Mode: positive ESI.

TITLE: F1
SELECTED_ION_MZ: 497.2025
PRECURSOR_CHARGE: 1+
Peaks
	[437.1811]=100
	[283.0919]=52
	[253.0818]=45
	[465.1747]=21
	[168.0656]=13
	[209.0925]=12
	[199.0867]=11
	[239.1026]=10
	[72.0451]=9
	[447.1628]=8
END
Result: Precursor loses C2H4O2 to 437.1811. C25H29N4O7+; most likely C25H28N4O7 as [M+H]+. No structure assigned. Confidence 0.86. Retention 372 s.

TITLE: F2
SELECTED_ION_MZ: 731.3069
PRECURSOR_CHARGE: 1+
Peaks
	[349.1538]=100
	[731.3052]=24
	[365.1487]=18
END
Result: Tentative composition C42H43N4O8+. Confidence 0.61. Retention 375 s.

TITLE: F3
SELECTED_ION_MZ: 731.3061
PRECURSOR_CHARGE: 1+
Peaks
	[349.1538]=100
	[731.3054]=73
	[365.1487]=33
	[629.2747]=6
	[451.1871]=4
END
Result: Tentative composition C42H43N4O8+. Confidence 0.61. Retention 376 s.

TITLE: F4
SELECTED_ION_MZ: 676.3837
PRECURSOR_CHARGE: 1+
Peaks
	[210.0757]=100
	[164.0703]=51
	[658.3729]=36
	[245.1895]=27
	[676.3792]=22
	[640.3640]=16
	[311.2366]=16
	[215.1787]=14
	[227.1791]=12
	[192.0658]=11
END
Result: Precursor loses H2O to 658.3729. Fragment formulas: 658.3729 C40H52NO7+, 640.3640 C40H50NO6+, 311.2366 C22H31O+, 245.1895 C17H25O+, 210.0757 C10H12NO4+, 164.0703 C9H10NO2+. Tentative composition C40H54NO8+. Confidence 0.66. Retention 383 s.

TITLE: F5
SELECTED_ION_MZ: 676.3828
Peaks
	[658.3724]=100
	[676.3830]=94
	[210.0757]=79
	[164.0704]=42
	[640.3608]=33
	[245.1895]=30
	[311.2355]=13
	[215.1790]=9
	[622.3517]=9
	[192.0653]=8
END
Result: Precursor loses H2O to 658.3724, 2 H2O to 640.3608. Tentative composition C40H54NO8+. Confidence 0.66. Retention 378 s.

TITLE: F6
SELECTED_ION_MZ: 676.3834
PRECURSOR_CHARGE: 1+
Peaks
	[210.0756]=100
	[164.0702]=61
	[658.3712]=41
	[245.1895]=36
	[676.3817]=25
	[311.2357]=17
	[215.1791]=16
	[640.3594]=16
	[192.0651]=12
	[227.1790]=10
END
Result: Tentative composition C40H54NO8+. Confidence 0.66. Retention 386 s.

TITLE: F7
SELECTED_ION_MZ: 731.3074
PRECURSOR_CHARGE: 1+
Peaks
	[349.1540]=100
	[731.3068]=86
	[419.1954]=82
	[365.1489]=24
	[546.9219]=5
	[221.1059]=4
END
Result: Candidate ion formulas, none certain: C37H48N4NaO8S+ (score 0.09, explains 93%). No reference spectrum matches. Retention 370 s.

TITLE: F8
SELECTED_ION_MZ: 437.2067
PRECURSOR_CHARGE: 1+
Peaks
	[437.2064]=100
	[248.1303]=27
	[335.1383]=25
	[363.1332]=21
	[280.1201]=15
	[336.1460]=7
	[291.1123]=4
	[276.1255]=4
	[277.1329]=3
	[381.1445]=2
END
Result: Composition C25H29N2O5+; not identified further. A better scan would help confirm this. Confidence 0.95. Retention 380 s.

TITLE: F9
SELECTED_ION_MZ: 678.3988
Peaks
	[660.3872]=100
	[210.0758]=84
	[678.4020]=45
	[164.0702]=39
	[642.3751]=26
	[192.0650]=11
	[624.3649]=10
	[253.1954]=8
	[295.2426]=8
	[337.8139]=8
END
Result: Precursor loses H2O to 660.3872. Tentative composition C40H56NO8+. Confidence 0.77. Retention 375 s.

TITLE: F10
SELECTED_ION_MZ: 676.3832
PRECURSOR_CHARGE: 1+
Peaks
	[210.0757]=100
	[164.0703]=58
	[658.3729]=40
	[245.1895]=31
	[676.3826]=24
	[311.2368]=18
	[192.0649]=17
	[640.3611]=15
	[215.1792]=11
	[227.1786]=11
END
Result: Precursor loses H2O to 658.3729, 2 H2O to 640.3611. Fragments: 658.3729 C40H52NO7+, 245.1895 C17H25O+, 210.0757 C10H12NO4+, 164.0703 C9H10NO2+. Tentative composition C40H54NO8+. Confidence 0.66. Retention 381 s.

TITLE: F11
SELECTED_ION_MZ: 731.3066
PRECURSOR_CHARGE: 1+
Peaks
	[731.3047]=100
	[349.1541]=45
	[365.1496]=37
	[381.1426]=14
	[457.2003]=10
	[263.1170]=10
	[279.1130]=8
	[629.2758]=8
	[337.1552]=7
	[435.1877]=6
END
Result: Tentative composition C42H43N4O8+. Confidence 0.53. Retention 374 s.

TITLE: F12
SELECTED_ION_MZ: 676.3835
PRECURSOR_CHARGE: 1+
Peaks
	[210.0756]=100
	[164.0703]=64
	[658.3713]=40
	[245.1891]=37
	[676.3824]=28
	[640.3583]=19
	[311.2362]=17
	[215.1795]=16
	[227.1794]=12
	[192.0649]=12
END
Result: Tentative composition C40H54NO8+. Confidence 0.66. Retention 377 s.

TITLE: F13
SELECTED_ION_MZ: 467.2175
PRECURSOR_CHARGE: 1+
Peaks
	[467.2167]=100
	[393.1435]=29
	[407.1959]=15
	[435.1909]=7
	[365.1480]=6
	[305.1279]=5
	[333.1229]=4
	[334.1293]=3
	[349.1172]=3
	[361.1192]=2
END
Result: Precursor loses CH4O to 435.1909, C2H4O2 to 407.1959. Formula: undetermined. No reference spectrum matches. Retention 376 s.

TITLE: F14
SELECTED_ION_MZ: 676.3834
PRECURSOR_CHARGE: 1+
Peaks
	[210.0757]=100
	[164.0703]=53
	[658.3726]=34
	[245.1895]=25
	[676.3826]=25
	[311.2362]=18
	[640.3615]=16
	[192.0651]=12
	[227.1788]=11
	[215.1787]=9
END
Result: Precursor loses H2O to 658.3726, 2 H2O to 640.3615. Tentative composition C40H54NO8+. Confidence 0.66. Retention 387 s.

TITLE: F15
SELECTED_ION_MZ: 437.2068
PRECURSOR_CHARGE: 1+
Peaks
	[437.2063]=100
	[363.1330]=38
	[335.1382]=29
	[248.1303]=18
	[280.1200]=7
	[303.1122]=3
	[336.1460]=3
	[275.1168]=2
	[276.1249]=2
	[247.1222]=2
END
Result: Composition C25H29N2O5+; not identified further. A better scan would help confirm this. Confidence 0.97. Retention 377 s.

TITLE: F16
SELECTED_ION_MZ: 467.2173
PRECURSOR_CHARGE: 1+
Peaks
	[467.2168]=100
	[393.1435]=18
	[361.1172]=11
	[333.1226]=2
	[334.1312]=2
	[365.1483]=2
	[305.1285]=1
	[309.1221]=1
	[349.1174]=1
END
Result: Candidate ion formulas, none certain: C26H31N2O6+ (score 0.65, explains 70%). Top candidate: [M+H]+ of C26H30N2O6. If C26H31N2O6+: fragments: 393.1435 C22H21N2O5+, 333.1226 C20H17N2O3+. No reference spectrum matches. Retention 384 s.

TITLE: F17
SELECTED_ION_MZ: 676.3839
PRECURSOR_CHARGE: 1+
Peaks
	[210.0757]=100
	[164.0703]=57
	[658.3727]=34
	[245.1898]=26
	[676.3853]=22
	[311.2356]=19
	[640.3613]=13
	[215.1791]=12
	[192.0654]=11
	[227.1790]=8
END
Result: Precursor loses H2O to 658.3727, 2 H2O to 640.3613. Tentative composition C40H54NO8+. Confidence 0.66. Retention 370 s.

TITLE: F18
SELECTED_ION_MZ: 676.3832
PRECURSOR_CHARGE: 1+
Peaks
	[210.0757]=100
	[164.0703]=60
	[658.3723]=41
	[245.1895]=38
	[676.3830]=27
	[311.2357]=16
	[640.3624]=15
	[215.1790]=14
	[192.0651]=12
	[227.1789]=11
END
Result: Precursor loses H2O to 658.3723, 2 H2O to 640.3624. Tentative composition C40H54NO8+. Confidence 0.66. Retention 380 s.

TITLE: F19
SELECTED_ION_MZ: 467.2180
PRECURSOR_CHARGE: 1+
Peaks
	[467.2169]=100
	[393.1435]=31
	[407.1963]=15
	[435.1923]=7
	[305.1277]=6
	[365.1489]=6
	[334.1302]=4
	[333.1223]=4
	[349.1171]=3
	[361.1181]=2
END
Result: Precursor loses CH4O to 435.1923, C2H4O2 to 407.1963. Candidate ion formulas, none certain: C26H31N2O6+ (score 0.21, explains 83%). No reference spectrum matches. Retention 375 s.

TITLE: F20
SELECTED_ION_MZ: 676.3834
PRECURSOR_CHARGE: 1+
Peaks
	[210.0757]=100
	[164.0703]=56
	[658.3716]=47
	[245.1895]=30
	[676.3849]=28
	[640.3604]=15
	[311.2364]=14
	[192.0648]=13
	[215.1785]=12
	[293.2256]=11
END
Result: Precursor loses H2O to 658.3716. Tentative composition C40H54NO8+. Confidence 0.66. Retention 382 s.

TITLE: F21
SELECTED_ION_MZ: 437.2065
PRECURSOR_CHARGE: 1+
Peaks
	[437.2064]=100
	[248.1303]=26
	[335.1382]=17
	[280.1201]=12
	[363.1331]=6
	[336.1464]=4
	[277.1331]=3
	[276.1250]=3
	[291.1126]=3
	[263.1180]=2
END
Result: Composition C25H29N2O5+; not identified further. A better scan would help confirm this. Confidence 0.95. Retention 381 s.

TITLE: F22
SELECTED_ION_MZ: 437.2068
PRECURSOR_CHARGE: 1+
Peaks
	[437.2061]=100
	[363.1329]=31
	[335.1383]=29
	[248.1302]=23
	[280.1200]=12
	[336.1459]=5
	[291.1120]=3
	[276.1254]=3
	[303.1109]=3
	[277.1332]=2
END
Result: Composition C25H29N2O5+; not identified further. A better scan would help confirm this. Confidence 0.97. Retention 378 s.

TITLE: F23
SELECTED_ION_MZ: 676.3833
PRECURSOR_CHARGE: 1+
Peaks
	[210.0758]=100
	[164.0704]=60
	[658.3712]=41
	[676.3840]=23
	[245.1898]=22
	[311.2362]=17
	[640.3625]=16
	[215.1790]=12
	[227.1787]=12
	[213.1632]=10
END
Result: Precursor loses H2O to 658.3712, 2 H2O to 640.3625. Assigned ions: 210.0758 C10H12NO4+, 164.0704 C9H10NO2+. Tentative composition C40H54NO8+. Confidence 0.66. Retention 388 s.

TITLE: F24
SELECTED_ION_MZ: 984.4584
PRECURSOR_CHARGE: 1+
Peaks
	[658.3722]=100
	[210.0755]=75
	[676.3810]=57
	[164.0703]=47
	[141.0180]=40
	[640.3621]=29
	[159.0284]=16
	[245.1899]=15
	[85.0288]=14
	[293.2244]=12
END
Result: Small ions: 159.0284 C6H7O5+, 141.0180 C6H5O4+. Formula: undetermined. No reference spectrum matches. Retention 387 s.

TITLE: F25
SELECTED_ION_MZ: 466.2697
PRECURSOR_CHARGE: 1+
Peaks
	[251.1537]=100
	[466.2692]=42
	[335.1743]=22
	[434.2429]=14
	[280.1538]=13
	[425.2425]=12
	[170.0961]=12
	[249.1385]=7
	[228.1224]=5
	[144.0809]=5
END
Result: Precursor loses CH4O to 434.2429. C27H36N3O4+; most likely C27H35N3O4 as [M+H]+. No structure assigned. Confidence 0.85. Retention 375 s.

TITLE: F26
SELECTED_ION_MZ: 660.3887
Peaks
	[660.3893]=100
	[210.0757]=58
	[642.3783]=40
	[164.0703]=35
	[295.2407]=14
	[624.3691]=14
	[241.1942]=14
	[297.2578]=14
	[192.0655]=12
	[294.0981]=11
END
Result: Precursor loses H2O to 642.3783. Tentative composition C40H54NO7+. Confidence 0.63. Retention 372 s.

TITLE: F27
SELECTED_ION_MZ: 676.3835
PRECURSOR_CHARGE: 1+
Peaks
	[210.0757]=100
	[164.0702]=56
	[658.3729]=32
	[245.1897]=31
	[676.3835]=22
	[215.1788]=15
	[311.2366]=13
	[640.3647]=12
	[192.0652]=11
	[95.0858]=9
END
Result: Precursor loses H2O to 658.3729. Tentative composition C40H54NO8+. Confidence 0.66. Retention 376 s.

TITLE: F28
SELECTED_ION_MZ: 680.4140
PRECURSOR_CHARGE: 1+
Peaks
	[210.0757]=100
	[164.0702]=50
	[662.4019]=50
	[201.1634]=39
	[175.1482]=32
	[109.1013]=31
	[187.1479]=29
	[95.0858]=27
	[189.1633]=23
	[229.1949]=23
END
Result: Peaks explained: 210.0757 C10H12NO4+, 164.0702 C9H10NO2+. Tentative composition C40H58NO8+. Confidence 0.56. Retention 385 s.

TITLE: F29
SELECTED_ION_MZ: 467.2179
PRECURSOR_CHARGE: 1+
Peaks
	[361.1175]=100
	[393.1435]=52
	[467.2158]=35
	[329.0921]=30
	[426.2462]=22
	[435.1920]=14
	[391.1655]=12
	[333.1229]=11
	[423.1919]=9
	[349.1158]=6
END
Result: Precursor loses CH4O to 435.1920. Candidate ion formulas, none certain: C26H31N2O6+ (score 0.23, explains 48%). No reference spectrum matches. Retention 369 s.

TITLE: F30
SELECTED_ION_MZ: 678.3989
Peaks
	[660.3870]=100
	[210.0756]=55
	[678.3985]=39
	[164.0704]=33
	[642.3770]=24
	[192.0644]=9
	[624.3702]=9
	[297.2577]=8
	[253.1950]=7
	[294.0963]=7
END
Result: Precursor loses H2O to 660.3870, 2 H2O to 642.3770. Tentative composition C40H56NO8+. Confidence 0.77. Retention 373 s.

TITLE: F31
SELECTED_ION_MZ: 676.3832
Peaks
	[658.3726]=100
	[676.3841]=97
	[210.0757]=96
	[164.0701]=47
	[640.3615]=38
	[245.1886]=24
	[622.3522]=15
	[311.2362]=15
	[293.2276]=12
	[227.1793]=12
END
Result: Precursor loses H2O to 658.3726, 2 H2O to 640.3615, 3 H2O to 622.3522. Tentative composition C40H54NO8+. Confidence 0.66. Retention 390 s.

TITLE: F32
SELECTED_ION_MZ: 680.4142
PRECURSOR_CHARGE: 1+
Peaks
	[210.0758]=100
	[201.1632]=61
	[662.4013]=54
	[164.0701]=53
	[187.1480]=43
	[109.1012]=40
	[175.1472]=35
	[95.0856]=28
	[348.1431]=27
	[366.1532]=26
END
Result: Tentative composition C40H58NO8+. Confidence 0.56. Retention 384 s.

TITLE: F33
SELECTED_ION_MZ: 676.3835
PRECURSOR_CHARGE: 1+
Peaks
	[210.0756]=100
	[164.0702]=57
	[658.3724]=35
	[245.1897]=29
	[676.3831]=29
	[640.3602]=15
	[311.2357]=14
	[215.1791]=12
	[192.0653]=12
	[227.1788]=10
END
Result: Precursor loses H2O to 658.3724. Fragment formulas: 210.0756 C10H12NO4+, 164.0702 C9H10NO2+. Tentative composition C40H54NO8+. Confidence 0.66. Retention 384 s.

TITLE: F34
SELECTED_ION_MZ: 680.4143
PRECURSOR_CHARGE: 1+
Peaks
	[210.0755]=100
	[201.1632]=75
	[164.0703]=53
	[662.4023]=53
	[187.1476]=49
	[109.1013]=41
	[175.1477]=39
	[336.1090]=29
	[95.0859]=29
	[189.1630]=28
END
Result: Precursor loses H2O to 662.4023. Tentative composition C40H58NO8+. Confidence 0.56. Retention 377 s.

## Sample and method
Organism or sample type: Phyla scaberrima
MS platform: Orbitrap Fusion
Setting: botanical garden, adult live plants
Material: stem
Title: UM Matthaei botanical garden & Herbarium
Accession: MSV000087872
